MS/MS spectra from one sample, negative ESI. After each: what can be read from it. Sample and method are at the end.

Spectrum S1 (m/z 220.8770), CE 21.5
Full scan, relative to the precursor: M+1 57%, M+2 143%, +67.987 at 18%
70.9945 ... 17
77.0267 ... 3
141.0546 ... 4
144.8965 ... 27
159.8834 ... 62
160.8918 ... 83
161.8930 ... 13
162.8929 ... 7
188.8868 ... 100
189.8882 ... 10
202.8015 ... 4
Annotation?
Likely inorganic or metal-containing ion. Elutes at 24.0 min.

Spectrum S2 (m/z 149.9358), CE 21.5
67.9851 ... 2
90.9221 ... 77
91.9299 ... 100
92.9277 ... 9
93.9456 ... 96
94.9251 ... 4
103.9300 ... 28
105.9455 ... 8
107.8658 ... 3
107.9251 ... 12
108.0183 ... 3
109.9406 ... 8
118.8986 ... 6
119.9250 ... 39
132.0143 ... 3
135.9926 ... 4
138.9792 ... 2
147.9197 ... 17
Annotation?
Likely inorganic or metal-containing ion. Elutes at 24.0 min.

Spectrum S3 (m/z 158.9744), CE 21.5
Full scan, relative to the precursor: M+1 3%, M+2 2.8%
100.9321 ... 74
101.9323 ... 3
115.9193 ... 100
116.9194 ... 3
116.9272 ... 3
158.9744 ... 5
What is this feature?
Likely inorganic or metal-containing ion. Elutes at 24.0 min.

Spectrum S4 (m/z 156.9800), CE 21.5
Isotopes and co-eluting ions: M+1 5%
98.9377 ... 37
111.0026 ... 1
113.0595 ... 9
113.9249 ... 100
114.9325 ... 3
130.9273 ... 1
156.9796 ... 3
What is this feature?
Likely inorganic or metal-containing ion. Elutes at 24.0 min.

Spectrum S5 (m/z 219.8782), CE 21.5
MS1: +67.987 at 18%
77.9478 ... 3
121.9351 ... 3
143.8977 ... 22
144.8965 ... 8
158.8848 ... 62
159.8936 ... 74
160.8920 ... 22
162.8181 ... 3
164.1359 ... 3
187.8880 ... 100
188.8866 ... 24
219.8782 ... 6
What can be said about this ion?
Likely inorganic or metal-containing ion. Elutes at 24.0 min.

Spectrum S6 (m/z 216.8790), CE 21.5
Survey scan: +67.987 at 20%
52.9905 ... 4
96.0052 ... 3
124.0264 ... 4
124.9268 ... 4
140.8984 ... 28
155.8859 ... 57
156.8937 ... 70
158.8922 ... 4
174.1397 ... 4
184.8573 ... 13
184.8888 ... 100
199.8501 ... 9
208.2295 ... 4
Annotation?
Likely inorganic or metal-containing ion. Elutes at 24.0 min.

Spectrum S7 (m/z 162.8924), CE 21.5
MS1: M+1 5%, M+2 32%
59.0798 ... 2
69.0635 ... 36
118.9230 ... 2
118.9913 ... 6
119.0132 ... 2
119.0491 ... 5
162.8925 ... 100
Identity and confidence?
Likely inorganic or metal-containing ion. A better scan would help confirm this. Elutes at 24.0 min.

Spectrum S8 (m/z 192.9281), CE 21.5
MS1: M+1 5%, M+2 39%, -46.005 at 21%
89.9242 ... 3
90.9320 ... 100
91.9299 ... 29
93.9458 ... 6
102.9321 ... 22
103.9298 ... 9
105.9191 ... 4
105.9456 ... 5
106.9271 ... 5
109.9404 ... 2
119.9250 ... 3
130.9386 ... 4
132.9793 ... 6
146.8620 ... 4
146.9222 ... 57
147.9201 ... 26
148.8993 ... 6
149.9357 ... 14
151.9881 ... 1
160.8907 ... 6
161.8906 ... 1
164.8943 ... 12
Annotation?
Likely inorganic or metal-containing ion. Elutes at 24.0 min.

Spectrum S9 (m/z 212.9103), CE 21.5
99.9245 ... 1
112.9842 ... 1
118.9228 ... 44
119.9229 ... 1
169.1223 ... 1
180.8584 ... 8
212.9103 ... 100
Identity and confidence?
Likely inorganic or metal-containing ion. Elutes at 24.0 min.

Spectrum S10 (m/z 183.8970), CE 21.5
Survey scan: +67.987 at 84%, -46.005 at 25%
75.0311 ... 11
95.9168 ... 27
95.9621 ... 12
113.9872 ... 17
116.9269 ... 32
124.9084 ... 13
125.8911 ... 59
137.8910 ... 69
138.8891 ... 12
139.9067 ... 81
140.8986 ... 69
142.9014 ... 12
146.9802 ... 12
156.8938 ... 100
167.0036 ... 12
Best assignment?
Likely inorganic or metal-containing ion. Elutes at 24.0 min.

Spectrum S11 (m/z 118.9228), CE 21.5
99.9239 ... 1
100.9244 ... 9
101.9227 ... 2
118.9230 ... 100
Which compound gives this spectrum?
Likely inorganic or metal-containing ion. The spectrum may be mixed. Elutes at 24.0 min.

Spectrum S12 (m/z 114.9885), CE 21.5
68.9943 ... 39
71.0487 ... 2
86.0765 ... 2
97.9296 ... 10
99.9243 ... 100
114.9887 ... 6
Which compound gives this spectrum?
Likely inorganic or metal-containing ion. A better scan would help confirm this. The spectrum may be mixed. Elutes at 24.0 min.

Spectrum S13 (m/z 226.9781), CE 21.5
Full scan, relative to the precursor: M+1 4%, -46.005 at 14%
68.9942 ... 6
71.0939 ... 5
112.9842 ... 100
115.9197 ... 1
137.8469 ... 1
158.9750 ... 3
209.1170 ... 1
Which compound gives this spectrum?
Likely inorganic or metal-containing ion. A better scan would help confirm this. Elutes at 24.0 min.

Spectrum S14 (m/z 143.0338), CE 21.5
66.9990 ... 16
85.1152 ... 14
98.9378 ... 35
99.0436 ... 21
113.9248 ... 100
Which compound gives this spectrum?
Likely inorganic or metal-containing ion. The spectrum may be mixed. Elutes at 24.0 min.

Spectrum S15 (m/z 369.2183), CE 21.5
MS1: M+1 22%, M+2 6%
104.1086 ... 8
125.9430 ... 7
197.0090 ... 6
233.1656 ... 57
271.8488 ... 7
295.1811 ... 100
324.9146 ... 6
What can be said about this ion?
Assigned ions: 295.1811 C19H23N2O-, 233.1656 C14H21N2O-, 104.1086 C5H14NO-. Best ion formula, uncertain: C22H29N2O3-. Elutes at 24.0 min.

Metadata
Organism or sample type: Solanum lycopersicum
Instrument: Thermo Q Exactive Plus Orbitrap
Study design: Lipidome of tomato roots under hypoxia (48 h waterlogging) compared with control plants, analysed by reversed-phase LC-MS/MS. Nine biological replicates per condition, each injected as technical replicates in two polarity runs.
This injection: strain: Moneymaker; method: C30 reversed phase, negative mode; material: roots; extract: isopropanol/chloroform/methanol lipid extraction; treatment: hypoxia (48 h waterlogging)
Study: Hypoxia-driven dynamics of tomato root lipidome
